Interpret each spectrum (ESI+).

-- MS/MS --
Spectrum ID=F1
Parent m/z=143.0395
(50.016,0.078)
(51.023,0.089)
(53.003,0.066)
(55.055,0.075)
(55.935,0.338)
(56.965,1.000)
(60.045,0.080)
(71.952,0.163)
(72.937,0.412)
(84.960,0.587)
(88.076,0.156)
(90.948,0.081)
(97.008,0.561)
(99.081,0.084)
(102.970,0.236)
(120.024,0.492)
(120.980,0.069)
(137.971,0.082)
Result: Formula: undetermined. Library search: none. Retention time: 5.9 min.

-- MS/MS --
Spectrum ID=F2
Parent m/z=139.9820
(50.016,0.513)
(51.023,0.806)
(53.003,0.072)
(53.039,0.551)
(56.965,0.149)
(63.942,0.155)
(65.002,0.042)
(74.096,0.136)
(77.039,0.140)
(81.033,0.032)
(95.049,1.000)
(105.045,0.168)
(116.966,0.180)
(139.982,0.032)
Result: Formula: undetermined. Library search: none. Retention time: 5.9 min.

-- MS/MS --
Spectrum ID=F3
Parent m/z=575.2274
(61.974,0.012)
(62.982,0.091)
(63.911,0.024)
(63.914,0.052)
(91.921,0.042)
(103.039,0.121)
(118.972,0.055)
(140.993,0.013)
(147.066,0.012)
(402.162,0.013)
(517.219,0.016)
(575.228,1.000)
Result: By mass alone: 147.066 C7H7N4+, 103.039 C4H7O3+. Formula: undetermined. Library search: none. Retention time: 5.9 min.

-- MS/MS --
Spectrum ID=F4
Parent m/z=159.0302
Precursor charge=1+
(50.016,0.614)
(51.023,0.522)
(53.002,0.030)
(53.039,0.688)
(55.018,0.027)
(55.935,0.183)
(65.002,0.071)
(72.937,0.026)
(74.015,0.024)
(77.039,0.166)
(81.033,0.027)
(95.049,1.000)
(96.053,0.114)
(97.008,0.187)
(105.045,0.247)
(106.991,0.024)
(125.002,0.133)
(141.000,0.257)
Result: Composition C6H8NO2S+; not identified further. The selected precursor is its M+1 isotope peak. Estimated probability 0.98. Retention time: 5.9 min.

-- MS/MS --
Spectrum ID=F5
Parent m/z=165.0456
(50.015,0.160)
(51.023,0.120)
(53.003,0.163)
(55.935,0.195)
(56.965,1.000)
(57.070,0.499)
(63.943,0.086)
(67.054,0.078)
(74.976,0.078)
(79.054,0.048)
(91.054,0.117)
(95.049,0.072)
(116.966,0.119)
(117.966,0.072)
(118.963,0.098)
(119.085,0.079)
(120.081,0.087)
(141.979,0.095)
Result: By mass alone: 91.054 C7H7+, 51.023 C4H3+. Formula: undetermined. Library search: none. Retention time: 5.9 min.

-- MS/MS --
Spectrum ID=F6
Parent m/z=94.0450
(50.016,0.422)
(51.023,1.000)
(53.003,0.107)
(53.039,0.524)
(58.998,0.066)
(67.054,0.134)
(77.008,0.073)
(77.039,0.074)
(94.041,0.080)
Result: Formula: undetermined. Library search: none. Retention time: 5.9 min.

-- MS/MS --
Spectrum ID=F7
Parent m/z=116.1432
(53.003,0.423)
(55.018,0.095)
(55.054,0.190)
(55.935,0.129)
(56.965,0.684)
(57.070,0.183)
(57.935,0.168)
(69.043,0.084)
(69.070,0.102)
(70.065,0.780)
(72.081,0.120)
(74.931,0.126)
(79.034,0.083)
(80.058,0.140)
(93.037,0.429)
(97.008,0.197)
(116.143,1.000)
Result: Neutral losses: C3H9N to 57.070. By mass alone: 72.081 C4H10N+, 57.070 C4H9+. Formula: undetermined. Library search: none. Retention time: 6.0 min.

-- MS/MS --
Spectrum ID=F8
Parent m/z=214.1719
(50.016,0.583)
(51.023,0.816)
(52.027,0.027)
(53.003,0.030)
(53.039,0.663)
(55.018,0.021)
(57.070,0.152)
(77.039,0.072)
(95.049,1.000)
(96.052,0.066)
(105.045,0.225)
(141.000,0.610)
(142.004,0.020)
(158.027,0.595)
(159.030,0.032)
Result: Formula: undetermined. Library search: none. Retention time: 6.0 min.

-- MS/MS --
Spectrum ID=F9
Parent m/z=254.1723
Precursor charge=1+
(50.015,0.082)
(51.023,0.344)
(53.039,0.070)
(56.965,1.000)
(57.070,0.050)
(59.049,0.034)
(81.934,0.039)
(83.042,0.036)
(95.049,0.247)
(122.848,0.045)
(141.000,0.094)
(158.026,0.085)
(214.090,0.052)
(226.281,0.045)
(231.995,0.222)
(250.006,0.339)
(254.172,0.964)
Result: By mass alone: 53.039 C4H5+, 51.023 C4H3+. Formula: undetermined. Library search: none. Retention time: 6.0 min.

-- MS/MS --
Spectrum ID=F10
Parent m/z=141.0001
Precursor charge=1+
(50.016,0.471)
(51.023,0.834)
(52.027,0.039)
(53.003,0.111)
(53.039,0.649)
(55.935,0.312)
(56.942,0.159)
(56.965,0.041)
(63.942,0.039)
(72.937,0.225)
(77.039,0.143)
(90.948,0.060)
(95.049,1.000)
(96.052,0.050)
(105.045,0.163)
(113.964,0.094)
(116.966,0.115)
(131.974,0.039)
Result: Composition C6H5O2S+; not identified further. Estimated probability 1.00. Retention time: 6.0 min.
Peak formulas, by exact mass: 50.016: C4H2+•; 51.023: C4H3+ (C2H2O2S lost); 53.003: C3HO+ (C3H4OS lost); 53.039: C4H5+ (C2O2S lost); 77.039: C6H5+ (O2S lost)

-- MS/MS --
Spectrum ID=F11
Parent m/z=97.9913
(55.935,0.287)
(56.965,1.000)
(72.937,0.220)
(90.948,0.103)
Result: Likely inorganic or metal-containing ion. Estimated probability 0.80. Retention time: 6.0 min.

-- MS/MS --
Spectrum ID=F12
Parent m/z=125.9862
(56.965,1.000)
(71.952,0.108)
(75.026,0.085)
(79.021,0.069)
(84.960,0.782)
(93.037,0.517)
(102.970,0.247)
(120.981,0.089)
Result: Likely inorganic or metal-containing ion. Estimated probability 0.80. Retention time: 6.0 min.

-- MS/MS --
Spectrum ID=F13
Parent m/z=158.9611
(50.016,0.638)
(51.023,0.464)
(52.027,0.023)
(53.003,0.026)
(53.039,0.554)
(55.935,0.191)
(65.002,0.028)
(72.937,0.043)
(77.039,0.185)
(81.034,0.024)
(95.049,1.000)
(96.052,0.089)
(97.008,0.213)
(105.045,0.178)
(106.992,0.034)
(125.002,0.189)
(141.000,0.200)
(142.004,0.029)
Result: Formula: undetermined. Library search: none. Retention time: 6.0 min.

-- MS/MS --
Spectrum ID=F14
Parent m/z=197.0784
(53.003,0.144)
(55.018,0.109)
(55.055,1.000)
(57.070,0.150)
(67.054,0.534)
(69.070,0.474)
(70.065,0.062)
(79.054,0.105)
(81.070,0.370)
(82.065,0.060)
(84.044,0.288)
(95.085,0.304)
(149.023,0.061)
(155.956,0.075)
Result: Ion formula probably C8H14NaO4+. Estimated probability 0.52. Retention time: 6.0 min.
Possible structures for C8H14O4 [M+Na]+ (probability): Suberic acid, O=C(O)CCCCCCC(=O)O (20%); not listed (80%)
Peak formulas, by exact mass: 53.003: C3HO+; 55.018: C3H3O+; 55.055: C4H7+; 57.070: C4H9+; 67.054: C5H7+; 69.070: C5H9+; 79.054: C6H7+; 81.070: C6H9+; 95.085: C7H11+

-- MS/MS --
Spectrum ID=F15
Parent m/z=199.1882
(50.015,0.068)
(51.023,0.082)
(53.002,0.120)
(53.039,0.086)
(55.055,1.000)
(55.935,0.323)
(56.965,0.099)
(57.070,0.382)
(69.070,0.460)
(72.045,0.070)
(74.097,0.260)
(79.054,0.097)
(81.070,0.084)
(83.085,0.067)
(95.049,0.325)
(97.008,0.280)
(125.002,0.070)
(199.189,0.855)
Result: By mass alone: 74.097 C4H12N+. Formula: undetermined. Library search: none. Retention time: 6.0 min.

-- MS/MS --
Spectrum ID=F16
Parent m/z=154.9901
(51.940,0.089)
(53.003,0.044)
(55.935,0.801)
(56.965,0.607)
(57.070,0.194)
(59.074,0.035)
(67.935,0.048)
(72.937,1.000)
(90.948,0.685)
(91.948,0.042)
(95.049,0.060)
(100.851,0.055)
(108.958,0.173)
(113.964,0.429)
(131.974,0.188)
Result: Likely inorganic or metal-containing ion. Estimated probability 0.80. Retention time: 6.0 min.

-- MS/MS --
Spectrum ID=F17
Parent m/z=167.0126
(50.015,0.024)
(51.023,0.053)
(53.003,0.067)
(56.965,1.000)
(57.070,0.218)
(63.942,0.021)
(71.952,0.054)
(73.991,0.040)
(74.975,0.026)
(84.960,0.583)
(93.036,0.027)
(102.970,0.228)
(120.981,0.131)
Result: Likely inorganic or metal-containing ion. Estimated probability 0.80. Retention time: 6.0 min.

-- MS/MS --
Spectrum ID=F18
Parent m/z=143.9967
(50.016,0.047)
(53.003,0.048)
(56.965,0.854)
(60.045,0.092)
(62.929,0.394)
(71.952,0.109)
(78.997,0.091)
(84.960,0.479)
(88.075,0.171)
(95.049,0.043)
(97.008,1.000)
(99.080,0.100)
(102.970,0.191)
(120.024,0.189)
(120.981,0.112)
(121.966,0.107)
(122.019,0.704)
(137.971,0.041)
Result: Likely inorganic or metal-containing ion. A better scan would help confirm this. Estimated probability 0.78. Retention time: 6.0 min.

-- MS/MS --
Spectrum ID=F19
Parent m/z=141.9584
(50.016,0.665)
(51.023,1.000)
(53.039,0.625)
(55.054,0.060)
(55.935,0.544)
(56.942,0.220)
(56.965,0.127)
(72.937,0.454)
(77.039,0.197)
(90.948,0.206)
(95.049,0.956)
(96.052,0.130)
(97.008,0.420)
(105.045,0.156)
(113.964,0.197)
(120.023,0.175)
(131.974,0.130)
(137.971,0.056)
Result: Reads as iron adduct ion (FeC3H4NO2+). Estimated probability 0.97. Retention time: 6.0 min.

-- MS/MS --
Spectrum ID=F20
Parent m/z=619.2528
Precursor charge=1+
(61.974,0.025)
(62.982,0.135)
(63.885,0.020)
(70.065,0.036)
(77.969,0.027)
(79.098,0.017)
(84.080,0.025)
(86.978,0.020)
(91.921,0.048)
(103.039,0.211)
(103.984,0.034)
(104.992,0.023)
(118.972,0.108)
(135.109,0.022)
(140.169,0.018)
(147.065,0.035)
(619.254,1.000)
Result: By mass alone: 147.065 C6H11O4+, 103.039 C4H7O3+, 84.080 C5H10N+, 70.065 C4H8N+. Formula: undetermined. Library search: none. Retention time: 6.1 min.

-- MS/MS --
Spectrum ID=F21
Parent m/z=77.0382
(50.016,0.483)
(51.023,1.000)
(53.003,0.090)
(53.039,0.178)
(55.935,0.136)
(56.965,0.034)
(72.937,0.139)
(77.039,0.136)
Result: Tentatively Phenol, Oc1ccccc1 (C6H6O, [M+H-H2O]+). Estimated probability 0.68. Retention time: 6.1 min.
Possible structures for C6H6O [M+H-H2O]+ (probability): Phenol, Oc1ccccc1 (68%); not listed (32%)
Peak formulas, by exact mass: 50.016: C4H2+•; 51.023: C4H3+ (C2H2 lost); 77.039: C6H5+ (precursor)

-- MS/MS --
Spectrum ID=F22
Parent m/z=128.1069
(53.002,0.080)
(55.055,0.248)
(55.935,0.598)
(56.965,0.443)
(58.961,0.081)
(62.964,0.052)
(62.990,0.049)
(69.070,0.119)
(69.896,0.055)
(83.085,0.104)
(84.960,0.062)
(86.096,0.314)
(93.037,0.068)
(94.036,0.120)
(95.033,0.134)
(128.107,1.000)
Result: Likely formula C7H13NO ([M+H]+, ion C7H14NO+). Retention time: 6.1 min.

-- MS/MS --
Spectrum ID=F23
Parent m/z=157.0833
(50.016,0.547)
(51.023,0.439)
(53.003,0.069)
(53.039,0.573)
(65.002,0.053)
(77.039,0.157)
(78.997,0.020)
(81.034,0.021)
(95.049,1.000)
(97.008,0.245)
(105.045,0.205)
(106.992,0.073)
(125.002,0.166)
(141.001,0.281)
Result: Ion formula probably C6H14NaO3+. This spectrum alone may not be enough to confirm it. Retention time: 6.1 min.

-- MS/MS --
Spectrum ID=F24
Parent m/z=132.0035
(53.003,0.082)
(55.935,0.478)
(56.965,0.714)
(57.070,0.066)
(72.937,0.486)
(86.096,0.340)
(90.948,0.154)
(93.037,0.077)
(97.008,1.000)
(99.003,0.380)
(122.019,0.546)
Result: Formula: undetermined. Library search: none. Retention time: 6.1 min.

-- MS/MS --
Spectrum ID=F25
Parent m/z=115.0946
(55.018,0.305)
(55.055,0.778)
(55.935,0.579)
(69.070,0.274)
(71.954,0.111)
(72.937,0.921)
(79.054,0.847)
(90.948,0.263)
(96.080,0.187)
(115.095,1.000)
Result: Composition C6H12NO+; not identified further. The selected precursor is its M+1 isotope peak. Estimated probability 0.98. Retention time: 6.1 min.

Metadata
Source: Homo sapiens
Instrument: Q Exactive
Material: plasma
Clinical group: first episode psychosis
Data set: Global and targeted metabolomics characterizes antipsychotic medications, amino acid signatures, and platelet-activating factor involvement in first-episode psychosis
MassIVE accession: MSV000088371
